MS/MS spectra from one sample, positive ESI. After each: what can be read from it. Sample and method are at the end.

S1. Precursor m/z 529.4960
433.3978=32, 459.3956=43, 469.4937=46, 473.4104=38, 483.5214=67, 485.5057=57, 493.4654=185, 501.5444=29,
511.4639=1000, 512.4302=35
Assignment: Ion formula probably C36H65O2+. A better scan would help confirm this. Much of the strong signal is not assigned to this ion. Retention time: 17.0 min.

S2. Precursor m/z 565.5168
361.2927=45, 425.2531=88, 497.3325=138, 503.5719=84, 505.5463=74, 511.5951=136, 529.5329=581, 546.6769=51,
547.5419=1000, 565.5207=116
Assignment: Composition C36H69O4+; not identified further. A better scan would help confirm this. Much of the strong signal is not assigned to this ion. Retention time: 17.1 min.

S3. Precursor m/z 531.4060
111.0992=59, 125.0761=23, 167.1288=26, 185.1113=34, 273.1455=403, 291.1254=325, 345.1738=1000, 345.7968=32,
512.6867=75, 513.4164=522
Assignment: Ion formula probably C30H59O5S+. A better scan would help confirm this. Much of the strong signal is not assigned to this ion. Retention time: 17.2 min.

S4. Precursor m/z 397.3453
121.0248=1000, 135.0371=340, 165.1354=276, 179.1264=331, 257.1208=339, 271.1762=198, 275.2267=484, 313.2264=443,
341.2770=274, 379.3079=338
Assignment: Ion formula probably C28H45O+. A better scan would help confirm this. Much of the strong signal is not assigned to this ion. Retention time: 17.2 min.

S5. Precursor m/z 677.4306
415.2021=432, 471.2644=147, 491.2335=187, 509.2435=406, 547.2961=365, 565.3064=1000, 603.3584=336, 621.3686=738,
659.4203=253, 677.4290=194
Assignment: Ion formula probably C42H62O5P+. Retention time: 17.3 min.
Peak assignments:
415.2021 C24H32O4P+
471.2644 C28H40O4P+
491.2335 C30H36O4P+
509.2435 C30H38O5P+
547.2961 C34H44O4P+
565.3064 C34H46O5P+
603.3584 C38H52O4P+ (C4H10O lost)
621.3686 C38H54O5P+ (C4H8 lost)
659.4203 C42H60O4P+ (H2O lost)
677.4290 precursor

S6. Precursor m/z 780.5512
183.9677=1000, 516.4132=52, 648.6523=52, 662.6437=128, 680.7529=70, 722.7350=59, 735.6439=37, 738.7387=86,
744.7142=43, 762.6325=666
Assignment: Ion formula probably C44H79NO8P+. Much of the strong signal is not assigned to this ion. Retention time: 17.3 min.

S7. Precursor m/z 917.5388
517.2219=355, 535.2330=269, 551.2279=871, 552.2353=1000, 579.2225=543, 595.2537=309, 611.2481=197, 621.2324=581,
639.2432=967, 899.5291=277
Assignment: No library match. No confident formula. Losses from the precursor: H2O to 899.5291. Retention time: 17.3 min.

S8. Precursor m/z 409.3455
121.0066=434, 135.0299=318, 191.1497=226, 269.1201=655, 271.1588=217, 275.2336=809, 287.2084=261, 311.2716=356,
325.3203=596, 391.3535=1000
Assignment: Composition C29H45O+; not identified further. A better scan would help confirm this. Much of the strong signal is not assigned to this ion. Retention time: 17.4 min.

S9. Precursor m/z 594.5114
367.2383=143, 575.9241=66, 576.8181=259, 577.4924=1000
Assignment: Reads as inorganic or metal-containing ion. A better scan would help confirm this. Retention time: 17.4 min.

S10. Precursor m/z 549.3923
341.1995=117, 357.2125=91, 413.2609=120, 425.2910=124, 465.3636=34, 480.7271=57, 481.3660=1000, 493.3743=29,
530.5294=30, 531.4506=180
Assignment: Ion formula probably C36H53O4+. Class: Prenol lipids. A better scan would help confirm this. Retention time: 17.4 min.
Peak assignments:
481.3660 C32H49O3+ (C4H4O lost)

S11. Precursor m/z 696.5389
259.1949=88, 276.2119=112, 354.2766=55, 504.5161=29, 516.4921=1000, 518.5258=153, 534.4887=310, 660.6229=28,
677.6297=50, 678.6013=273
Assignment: Composition C40H74NO8+; not identified further. A better scan would help confirm this. Retention time: 17.4 min.

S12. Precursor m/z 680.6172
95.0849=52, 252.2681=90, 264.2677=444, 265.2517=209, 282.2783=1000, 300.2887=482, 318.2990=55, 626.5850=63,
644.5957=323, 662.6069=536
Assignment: Likely the lipid Cer 42:2;O4 (C42H81NO5, [M+H]+). Retention time: 17.5 min.
Peak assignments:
95.0849 C7H11+
252.2681 C17H34N+
264.2677 C18H34N+
265.2517 C18H33O+
282.2783 C18H36NO+
300.2887 C18H38NO2+
318.2990 C18H40NO3+
626.5850 C42H76NO2+ (3 H2O lost)
644.5957 C42H78NO3+ (2 H2O lost)
662.6069 C42H80NO4+ (H2O lost)

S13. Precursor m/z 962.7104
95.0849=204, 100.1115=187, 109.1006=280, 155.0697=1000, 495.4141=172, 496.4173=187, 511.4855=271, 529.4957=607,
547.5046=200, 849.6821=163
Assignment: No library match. No confident formula. Fragments with one fitting formula: 155.0697 C8H11O3+, 109.1006 C8H13+, 100.1115 C6H14N+, 95.0849 C7H11+. Retention time: 17.6 min.

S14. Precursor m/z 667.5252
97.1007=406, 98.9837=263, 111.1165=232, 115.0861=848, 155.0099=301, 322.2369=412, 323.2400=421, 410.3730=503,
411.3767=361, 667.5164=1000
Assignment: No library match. No confident formula. Fragments with one fitting formula: 115.0861 C5H11N2O+, 111.1165 C8H15+, 97.1007 C7H13+. Retention time: 17.6 min.

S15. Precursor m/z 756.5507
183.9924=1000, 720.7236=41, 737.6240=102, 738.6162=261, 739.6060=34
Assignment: Composition C42H79NO8P+; not identified further. A better scan would help confirm this. Retention time: 17.6 min.

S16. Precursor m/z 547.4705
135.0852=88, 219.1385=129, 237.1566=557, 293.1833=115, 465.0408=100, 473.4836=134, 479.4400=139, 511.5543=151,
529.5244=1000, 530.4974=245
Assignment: Composition C35H63O4+; not identified further. A better scan would help confirm this. Much of the strong signal is not assigned to this ion. Retention time: 17.7 min.

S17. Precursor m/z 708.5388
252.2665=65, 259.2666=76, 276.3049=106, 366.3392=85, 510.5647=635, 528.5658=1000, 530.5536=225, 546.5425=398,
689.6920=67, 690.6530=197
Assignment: Composition C41H74NO8+; not identified further. A better scan would help confirm this. Retention time: 17.7 min.

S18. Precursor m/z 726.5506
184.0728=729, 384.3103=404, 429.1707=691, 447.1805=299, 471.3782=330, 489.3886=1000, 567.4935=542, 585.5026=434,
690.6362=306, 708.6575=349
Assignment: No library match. No confident formula. Retention time: 17.7 min.

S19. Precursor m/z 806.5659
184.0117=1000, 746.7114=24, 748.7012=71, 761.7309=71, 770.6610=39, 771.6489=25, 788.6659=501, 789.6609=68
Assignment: Ion formula probably C46H81NO8P+. A better scan would help confirm this. Retention time: 17.8 min.

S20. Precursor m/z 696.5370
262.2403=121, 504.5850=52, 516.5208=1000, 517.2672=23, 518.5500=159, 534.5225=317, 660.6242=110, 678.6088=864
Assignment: Reads as inorganic or metal-containing ion. Retention time: 18.0 min.

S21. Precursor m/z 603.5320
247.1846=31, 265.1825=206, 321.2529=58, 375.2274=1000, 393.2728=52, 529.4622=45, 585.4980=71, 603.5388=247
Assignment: Ion formula probably C39H71O4+. A better scan would help confirm this. Much of the strong signal is not assigned to this ion. Retention time: 18.1 min.

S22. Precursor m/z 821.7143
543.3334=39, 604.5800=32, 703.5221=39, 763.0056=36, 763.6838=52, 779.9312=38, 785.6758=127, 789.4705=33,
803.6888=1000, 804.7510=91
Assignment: Ion formula probably C58H93O2+. Another ion of the same compound would help confirm this. Much of the strong signal is not assigned to this ion. Retention time: 18.1 min.

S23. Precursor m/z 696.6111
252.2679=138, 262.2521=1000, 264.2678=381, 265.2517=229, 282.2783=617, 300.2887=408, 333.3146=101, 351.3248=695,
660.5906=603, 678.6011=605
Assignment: A weak lead: Cer 42:2;O5, C42H81NO6, [M+H]+. Retention time: 18.1 min.
Peak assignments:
252.2679 C17H34N+
262.2521 C18H32N+
264.2678 C18H34N+
265.2517 C18H33O+
282.2783 C18H36NO+
300.2887 C18H38NO2+
333.3146 C23H41O+
351.3248 C23H43O2+
660.5906 C42H78NO4+ (2 H2O lost)
678.6011 C42H80NO5+ (H2O lost)

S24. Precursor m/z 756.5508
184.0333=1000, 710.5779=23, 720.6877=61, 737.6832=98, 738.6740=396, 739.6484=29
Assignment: Ion formula probably C42H79NO8P+. A better scan would help confirm this. Retention time: 18.2 min.

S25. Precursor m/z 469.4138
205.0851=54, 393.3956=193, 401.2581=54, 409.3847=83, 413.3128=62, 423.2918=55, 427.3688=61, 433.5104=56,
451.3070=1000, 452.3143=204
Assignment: Composition C31H53N2O+; not identified further. A better scan would help confirm this. Much of the strong signal is not assigned to this ion. Retention time: 18.2 min.

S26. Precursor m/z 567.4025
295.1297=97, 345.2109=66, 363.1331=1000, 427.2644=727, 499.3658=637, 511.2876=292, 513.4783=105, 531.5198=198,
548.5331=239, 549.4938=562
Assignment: Composition C36H55O5+; not identified further. A better scan would help confirm this. Much of the strong signal is not assigned to this ion. Retention time: 18.3 min.

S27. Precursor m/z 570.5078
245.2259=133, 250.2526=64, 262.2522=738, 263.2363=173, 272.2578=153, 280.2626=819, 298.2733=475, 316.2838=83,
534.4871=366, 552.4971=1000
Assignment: Likely formula C34H67NO5 ([M+H]+, ion C34H68NO5+). Retention time: 18.3 min.
Peak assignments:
245.2259 C18H29+
250.2526 C17H32N+
262.2522 C18H32N+
263.2363 C18H31O+
272.2578 C16H34NO2+
280.2626 C18H34NO+
298.2733 C18H36NO2+
316.2838 C18H38NO3+
534.4871 C34H64NO3+ (2 H2O lost)
552.4971 C34H66NO4+ (H2O lost)

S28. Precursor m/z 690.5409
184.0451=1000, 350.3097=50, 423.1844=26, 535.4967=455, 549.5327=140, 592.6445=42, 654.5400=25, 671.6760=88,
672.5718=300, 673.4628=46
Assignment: Ion formula probably C38H77NO7P+. Retention time: 18.4 min.

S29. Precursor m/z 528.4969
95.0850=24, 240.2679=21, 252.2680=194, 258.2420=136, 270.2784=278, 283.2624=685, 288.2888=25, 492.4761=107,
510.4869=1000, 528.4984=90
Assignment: A weak lead: Cer 32:0;O3, C32H65NO4, [M+H]+. Retention time: 18.4 min.
Peak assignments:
252.2680 C17H34N+
258.2420 C15H32NO2+
270.2784 C17H36NO+
283.2624 C18H35O2+
492.4761 C32H62NO2+ (2 H2O lost)
510.4869 C32H64NO3+ (H2O lost)
528.4984 precursor

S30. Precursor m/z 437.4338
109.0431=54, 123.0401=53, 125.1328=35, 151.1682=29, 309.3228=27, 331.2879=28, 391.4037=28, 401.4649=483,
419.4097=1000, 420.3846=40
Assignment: Composition C29H57O2+; not identified further. A better scan would help confirm this. Much of the strong signal is not assigned to this ion. Retention time: 18.5 min.

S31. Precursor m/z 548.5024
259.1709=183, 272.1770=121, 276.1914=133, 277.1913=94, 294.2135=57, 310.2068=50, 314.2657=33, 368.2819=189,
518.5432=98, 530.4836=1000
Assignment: Composition C35H66NO3+; not identified further. A better scan would help confirm this. Much of the strong signal is not assigned to this ion. Retention time: 18.5 min.

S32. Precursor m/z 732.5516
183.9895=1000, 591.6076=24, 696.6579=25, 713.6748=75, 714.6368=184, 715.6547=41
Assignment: Ion formula probably C40H79NO8P+. A better scan would help confirm this. Much of the strong signal is not assigned to this ion. Retention time: 18.6 min.

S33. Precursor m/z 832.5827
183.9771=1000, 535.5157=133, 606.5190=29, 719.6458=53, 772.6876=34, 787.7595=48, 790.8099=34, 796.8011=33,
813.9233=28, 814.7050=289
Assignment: Ion formula probably C48H83NO8P+. A better scan would help confirm this. Retention time: 18.6 min.

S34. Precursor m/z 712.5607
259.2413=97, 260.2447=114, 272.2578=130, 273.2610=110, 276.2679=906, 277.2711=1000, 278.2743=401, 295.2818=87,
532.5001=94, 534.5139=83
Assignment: Ion formula probably C41H76NO8+. The selected precursor is its M+2 isotope peak. Retention time: 18.6 min.

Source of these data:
Source given for the study: soil microbial community
Instrument: LTQ Orbitrap Velos Pro
This injection: treatment: rewetting with water to 19% gravimetric water; method: LC-MS/MS positive mode, reversed-phase lipidomics; material: arid grassland soil; time: 30 min after wet-up
Dataset: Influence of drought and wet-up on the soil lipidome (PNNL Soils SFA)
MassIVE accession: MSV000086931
